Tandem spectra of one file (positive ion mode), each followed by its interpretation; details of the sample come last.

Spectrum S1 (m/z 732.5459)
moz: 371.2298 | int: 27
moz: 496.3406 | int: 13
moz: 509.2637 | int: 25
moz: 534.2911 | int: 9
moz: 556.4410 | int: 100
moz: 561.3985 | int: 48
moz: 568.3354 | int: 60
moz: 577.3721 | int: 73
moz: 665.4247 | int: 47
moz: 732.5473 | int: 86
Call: Best ion formula, uncertain: C36H78NO13+. This scan alone may not settle the call. Elutes at 97 s.

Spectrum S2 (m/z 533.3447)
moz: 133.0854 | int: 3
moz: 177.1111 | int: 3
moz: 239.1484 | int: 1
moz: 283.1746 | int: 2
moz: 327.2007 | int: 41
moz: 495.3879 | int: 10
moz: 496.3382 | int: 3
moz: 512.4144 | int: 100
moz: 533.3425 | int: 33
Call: Ion formula C26H54KO8+; adduct and structure open. This ion alone may not settle the call. Some main peaks are unassigned, so the spectrum may be mixed. Elutes at 99 s.

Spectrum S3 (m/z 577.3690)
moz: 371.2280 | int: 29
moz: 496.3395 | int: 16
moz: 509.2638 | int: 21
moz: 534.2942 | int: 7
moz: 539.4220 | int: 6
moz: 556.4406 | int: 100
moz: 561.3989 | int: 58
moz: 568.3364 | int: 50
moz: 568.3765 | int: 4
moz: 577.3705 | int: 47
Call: Best ion formula, uncertain: C28H58KO9+. This ion alone may not settle the call. Some main peaks are unassigned, so the spectrum may be mixed. Elutes at 96 s.

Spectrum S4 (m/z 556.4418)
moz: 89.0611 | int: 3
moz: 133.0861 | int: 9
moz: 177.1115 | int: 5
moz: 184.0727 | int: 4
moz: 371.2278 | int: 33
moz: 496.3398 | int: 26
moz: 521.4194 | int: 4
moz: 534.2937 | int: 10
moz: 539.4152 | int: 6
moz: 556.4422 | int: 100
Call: Tentatively Octaethylene glycol monododecyl ether, CCCCCCCCCCCCOCCOCCOCCOCCOCCOCCOCCOCCO or a related isomer (C28H58O9, [M+NH4]+). Likely class: Organooxygen compounds. (p = 0.63). Elutes at 96 s.
Peak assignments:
556.4422 = C28H62NO9+ precursor
539.4152 = C28H59O9+ loss of NH3
371.2278 = C16H35O9+ loss of C12H27N
184.0727 = C9H12O4+•
177.1115 = C8H17O4+
133.0861 = C6H13O3+
Possible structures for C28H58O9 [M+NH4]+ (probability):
0.63 Octaethylene glycol monododecyl ether, CCCCCCCCCCCCOCCOCCOCCOCCOCCOCCOCCOCCO
0.03 CCCCCCCCCCC(C)OCCOCCOCCOCCOCCOCCOCCOCCO (in silico)
0.34 other

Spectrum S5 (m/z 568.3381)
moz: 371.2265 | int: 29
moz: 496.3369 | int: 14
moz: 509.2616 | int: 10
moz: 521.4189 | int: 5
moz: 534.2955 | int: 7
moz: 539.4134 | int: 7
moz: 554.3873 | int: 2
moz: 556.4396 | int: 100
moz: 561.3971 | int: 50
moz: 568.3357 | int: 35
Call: Best ion formula, uncertain: C28H52NNaO7P+. This scan alone may not settle the call. Some main peaks are unassigned, so the spectrum may be mixed. Elutes at 96 s.

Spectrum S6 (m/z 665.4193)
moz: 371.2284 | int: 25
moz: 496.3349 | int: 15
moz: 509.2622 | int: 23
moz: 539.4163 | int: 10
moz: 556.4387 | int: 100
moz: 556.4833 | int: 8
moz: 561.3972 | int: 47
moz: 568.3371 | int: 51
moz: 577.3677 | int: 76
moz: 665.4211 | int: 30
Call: Best ion formula, uncertain: C32H66KO11+. This ion alone may not settle the call. (p = 0.55). Elutes at 96 s.
Peak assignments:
665.4211 = C32H66KO11+ precursor
577.3677 = C28H58KO9+ loss of C4H8O2
561.3972 = C30H57O9+ loss of C2H9KO2
539.4163 = C28H59O9+ loss of C4H7KO2
371.2284 = C16H35O9+

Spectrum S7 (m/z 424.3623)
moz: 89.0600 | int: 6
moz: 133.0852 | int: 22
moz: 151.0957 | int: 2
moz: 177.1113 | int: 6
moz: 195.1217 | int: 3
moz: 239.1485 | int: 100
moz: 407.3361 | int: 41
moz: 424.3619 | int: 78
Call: Likely Laureth-5, CCCCCCCCCCCCOCCOCCOCCOCCOCCO or a close isomer (C22H46O6, [M+NH4]+). Likely class: Organooxygen compounds. (p = 0.78). Elutes at 100 s.
Peak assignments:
424.3619 = C22H50NO6+ precursor
407.3361 = C22H47O6+ loss of NH3
239.1485 = C10H23O6+ loss of C12H27N
Possible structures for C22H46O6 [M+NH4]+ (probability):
0.78 Laureth-5, CCCCCCCCCCCCOCCOCCOCCOCCOCCO
0.04 CCCCCCCCCCC(C)OCCOCCOCCOCCOCCO
0.18 other

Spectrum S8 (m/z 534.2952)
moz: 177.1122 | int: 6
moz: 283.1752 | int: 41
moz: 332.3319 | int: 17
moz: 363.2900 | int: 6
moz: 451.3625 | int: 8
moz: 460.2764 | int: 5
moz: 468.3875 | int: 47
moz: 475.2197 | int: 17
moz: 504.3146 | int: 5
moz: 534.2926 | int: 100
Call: Best ion formula, uncertain: C24H50KNO7P+. This scan alone may not settle the call. Elutes at 95 s.

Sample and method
Sample origin: Homo sapiens
Material: plasma
Study: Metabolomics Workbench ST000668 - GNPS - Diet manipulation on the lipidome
